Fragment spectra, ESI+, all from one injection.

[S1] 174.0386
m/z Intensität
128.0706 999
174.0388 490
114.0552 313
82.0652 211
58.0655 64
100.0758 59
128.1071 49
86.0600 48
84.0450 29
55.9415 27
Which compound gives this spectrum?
Ion formula C5H5N5NaO+; adduct and structure open. This ion alone may not settle the call. Much of the strong signal is not assigned to this ion. tR 90 s.

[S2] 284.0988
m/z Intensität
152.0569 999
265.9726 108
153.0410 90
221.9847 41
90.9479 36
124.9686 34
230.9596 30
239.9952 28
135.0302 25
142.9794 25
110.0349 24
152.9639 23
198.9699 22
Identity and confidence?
Mass differences fit C5H8O4 to 152.0569. Formula: undetermined. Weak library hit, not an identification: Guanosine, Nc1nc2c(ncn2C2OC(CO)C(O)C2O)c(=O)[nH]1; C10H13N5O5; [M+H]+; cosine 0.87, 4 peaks. tR 259 s.

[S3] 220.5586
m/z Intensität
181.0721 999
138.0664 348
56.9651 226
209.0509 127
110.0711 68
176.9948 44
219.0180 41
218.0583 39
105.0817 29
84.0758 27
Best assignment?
Formula: undetermined. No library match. tR 315 s.

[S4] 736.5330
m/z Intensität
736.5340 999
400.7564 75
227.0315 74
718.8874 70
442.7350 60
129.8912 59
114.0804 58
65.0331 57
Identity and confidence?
Ion formula C40H75NNaO9+; adduct and structure open. This ion alone may not settle the call. tR 1186 s.

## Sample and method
Organism: Camellia sinensis
Instrument: Thermo Q-Exactive Focus
Treatment: Pu-erh tea
Time: 1 years storage
Factory: Yunnan Xiaguan Tea Factory Tuocha (Group) Co. Ltd
Material: dark tea leaves
Data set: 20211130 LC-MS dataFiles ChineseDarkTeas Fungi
